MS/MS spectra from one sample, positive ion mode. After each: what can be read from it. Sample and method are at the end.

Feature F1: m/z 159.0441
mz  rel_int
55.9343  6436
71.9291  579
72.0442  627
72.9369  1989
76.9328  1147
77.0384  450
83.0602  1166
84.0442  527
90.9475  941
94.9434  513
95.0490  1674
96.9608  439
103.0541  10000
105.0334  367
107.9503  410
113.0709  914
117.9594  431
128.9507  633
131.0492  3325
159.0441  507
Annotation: Neutral losses: CO to 131.0492. Fragments: 131.0492 C9H7O+, 103.0541 C8H7+, 77.0384 C6H5+. C10H7O2+; most likely C10H6O2 as [M+H]+. No structure assigned. (p = 0.75). Observed at 3.6 min.
Chance of each structure for C10H6O2 [M+H]+: 1,2-Naphthoquinone, O=C1C=Cc2ccccc2C1=O 0.21; 1,4-Naphthoquinone, O=C1C=CC(=O)c2ccccc21 0.18; azulene-1,8-dione, O=C1C=Cc2ccccc(=O)c21 0.08; azulene-1,7-dione, O=C1C=Cc2cccc(=O)cc21 0.06; azulene-1,5-dione, O=C1C=Cc2cc(=O)cccc21 0.05; something else 0.42

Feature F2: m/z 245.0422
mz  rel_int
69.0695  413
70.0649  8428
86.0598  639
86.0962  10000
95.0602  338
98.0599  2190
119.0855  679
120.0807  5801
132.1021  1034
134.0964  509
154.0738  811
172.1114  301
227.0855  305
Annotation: Small ions: 98.0599 C5H8NO+, 86.0598 C4H8NO+, 70.0649 C4H8N+. Possible markers: 70.0649 (proline immonium). Formula candidates: C9H13N2O2S2+ (score 0.34, explains 82%). Observed at 3.6 min.

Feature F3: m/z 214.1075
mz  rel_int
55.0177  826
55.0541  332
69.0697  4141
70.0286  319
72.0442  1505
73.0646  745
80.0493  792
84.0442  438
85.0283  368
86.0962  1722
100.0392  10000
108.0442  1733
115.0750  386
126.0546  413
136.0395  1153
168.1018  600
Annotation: Peaks explained: 108.0442 C6H6NO+, 100.0392 C4H6NO2+, 86.0962 C5H12N+, 69.0697 C5H9+. Tentatively 2-(3-carboxypropanoylamino)-3-methylpentanoic acid, CCC(C)C(NC(=O)CCC(=O)O)C(=O)O or a related isomer (C10H17NO5, [M+H-H2O]+). Class: Carboxylic acids and derivatives. (p = 0.63). Observed at 3.7 min.
Chance of each structure for C10H17NO5 [M+H-H2O]+: 2-(3-carboxypropanoylamino)-3-methylpentanoic acid, CCC(C)C(NC(=O)CCC(=O)O)C(=O)O 0.63; N-succinyl-leucine, CC(C)CC(NC(=O)CCC(=O)O)C(=O)O 0.06; something else 0.31

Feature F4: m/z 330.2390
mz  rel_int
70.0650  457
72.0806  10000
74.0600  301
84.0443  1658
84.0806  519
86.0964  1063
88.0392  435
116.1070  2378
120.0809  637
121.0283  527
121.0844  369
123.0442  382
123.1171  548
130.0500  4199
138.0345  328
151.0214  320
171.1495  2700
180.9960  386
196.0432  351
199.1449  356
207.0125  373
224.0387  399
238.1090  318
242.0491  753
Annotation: Assigned ions: 130.0500 C5H8NO3+, 72.0806 C4H10N+. C16H32N3O4+; most likely C16H31N3O4 as [M+H]+. No structure assigned. (p = 0.83). Observed at 3.7 min.
Chance of each structure for C16H31N3O4 [M+H]+: Val-Val-Ile, CCC(C)C(NC(=O)C(NC(=O)C(N)C(C)C)C(C)C)C(=O)O 0.29; Val-Val-Leu, CC(C)CC(NC(=O)C(NC(=O)C(N)C(C)C)C(C)C)C(=O)O 0.09; something else 0.62

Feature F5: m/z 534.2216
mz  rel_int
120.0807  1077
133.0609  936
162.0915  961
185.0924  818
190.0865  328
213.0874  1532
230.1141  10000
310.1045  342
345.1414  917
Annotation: Small ions: 120.0807 C8H10N+. Formula candidates: C27H33N3NaO7+ (score 0.17, explains 100%). Observed at 3.7 min.

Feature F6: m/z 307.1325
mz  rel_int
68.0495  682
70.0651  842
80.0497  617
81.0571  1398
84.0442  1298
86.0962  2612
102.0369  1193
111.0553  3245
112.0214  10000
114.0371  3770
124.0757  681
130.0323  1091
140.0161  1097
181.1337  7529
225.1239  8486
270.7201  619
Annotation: Fragment formulas: 225.1239 C11H17N2O3+, 181.1337 C10H17N2O+, 114.0371 C5H8NS+, 112.0214 C5H6NS+. C12H23N2O5S+; most likely C12H22N2O5S as [M+H]+. No structure assigned. Class: Carboxylic acids and derivatives. (p = 0.74). Observed at 3.6 min.

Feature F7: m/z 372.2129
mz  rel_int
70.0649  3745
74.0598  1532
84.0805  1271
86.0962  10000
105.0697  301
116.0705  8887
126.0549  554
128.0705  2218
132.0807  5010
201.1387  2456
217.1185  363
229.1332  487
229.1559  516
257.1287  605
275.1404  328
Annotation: Assigned ions: 201.1387 C13H17N2+, 132.0807 C9H10N+, 128.0705 C6H10NO2+, 116.0705 C5H10NO2+, 86.0962 C5H12N+, 70.0649 C4H8N+. C17H30N3O6+; most likely C17H29N3O6 as [M+H]+. No structure assigned. Class: Carboxylic acids and derivatives. (p = 0.88). Observed at 4.0 min.

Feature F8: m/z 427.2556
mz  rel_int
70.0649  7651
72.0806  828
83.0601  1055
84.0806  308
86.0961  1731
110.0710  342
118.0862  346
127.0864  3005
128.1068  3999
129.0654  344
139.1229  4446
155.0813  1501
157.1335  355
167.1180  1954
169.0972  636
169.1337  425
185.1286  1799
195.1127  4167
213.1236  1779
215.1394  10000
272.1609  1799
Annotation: Main product ions: 215.1394 C10H19N2O3+, 139.1229 C8H15N2+, 70.0649 C4H8N+. C20H35N4O6+; most likely C20H34N4O6 as [M+H]+. No structure assigned. Class: Polypeptides. (p = 0.88). Observed at 3.7 min.
Chance of each structure for C20H34N4O6 [M+H]+: CC(=O)NC(CC(C)C)C(=O)NCC(=O)N1CCCC1C(=O)NC(C(=O)O)C(C)C (in silico) 0.12; something else 0.88

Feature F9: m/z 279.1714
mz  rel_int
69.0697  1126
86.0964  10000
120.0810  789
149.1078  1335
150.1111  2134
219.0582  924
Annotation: Fragment formulas: 149.1078 C9H13N2+, 86.0964 C5H12N+, 69.0697 C5H9+. Tentatively H-Ile-Phe, CCC(C)C(N)C(=O)NC(Cc1ccccc1)C(=O)O or a related isomer (C15H22N2O3, [M+H]+). Class: Carboxylic acids and derivatives. (p = 0.66). Observed at 3.8 min.
Chance of each structure for C15H22N2O3 [M+H]+: H-Ile-Phe, CCC(C)C(N)C(=O)NC(Cc1ccccc1)C(=O)O 0.37; something else 0.63

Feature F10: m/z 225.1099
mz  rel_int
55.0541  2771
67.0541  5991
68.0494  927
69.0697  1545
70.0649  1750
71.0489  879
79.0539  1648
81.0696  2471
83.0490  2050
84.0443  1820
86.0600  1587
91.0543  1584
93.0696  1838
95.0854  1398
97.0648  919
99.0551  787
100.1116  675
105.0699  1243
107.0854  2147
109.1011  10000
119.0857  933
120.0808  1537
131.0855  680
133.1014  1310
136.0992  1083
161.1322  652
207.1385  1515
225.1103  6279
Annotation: Small ions: 109.1011 C8H13+, 93.0696 C7H9+, 83.0490 C5H7O+, 81.0696 C6H9+, 79.0539 C6H7+, 70.0649 C4H8N+, 67.0541 C5H7+, 55.0541 C4H7+. Possible markers: 70.0649 (proline immonium). Observed at 4.0 min.

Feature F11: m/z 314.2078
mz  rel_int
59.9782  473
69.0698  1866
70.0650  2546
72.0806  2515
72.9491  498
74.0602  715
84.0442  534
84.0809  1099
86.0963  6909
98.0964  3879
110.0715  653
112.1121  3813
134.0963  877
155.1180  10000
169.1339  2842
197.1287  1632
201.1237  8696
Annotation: Fragments: 201.1237 C9H17N2O3+, 169.1339 C9H17N2O+, 155.1180 C8H15N2O+, 112.1121 C7H14N+, 98.0964 C6H12N+, 86.0963 C5H12N+. C15H28N3O4+; most likely C15H27N3O4 as [M+H]+. No structure assigned. Class: Carboxylic acids and derivatives. (p = 0.76). Observed at 3.7 min.

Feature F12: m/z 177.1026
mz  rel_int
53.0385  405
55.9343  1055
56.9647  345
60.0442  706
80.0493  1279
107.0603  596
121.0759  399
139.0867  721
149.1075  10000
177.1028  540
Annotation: Neutral losses: CO to 149.1075. Ion formula probably C10H13N2O+. (p = 0.73). Observed at 3.6 min.

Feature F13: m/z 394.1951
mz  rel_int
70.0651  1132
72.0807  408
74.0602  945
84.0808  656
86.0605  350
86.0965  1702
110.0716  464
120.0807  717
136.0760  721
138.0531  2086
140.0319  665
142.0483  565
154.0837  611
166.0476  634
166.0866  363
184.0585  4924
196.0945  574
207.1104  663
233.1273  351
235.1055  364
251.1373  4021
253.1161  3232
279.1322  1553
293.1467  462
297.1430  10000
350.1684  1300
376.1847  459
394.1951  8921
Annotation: C17H29N3NaO6+; most likely C17H29N3O6 as [M+Na]+. No structure assigned. Class: Carboxylic acids and derivatives. This ion alone may not settle the call. (p = 0.82). Observed at 4.0 min.

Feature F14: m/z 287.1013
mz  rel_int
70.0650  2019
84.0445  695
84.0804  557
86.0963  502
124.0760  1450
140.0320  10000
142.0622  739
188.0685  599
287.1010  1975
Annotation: Small ions: 124.0760 C7H10NO+, 86.0963 C5H12N+, 84.0804 C5H10N+, 84.0445 C4H6NO+, 70.0650 C4H8N+. Possible markers: 70.0650 (proline immonium). Observed at 3.7 min.

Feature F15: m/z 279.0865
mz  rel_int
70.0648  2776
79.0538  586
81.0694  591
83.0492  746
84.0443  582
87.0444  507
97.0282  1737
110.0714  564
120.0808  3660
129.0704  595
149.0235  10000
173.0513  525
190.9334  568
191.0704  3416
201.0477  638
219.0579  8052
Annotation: Small ions: 120.0808 C8H10N+, 110.0714 C5H8N3+, 97.0282 C5H5O2+, 84.0443 C4H6NO+, 83.0492 C5H7O+, 81.0694 C6H9+, 79.0538 C6H7+, 70.0648 C4H8N+. Possible markers: 120.0808 (phenylalanine immonium), 70.0648 (proline immonium). Observed at 3.6 min.

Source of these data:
Species: Amycolatopsis japonicum
MS platform: Orbitrap ID-X
Preparation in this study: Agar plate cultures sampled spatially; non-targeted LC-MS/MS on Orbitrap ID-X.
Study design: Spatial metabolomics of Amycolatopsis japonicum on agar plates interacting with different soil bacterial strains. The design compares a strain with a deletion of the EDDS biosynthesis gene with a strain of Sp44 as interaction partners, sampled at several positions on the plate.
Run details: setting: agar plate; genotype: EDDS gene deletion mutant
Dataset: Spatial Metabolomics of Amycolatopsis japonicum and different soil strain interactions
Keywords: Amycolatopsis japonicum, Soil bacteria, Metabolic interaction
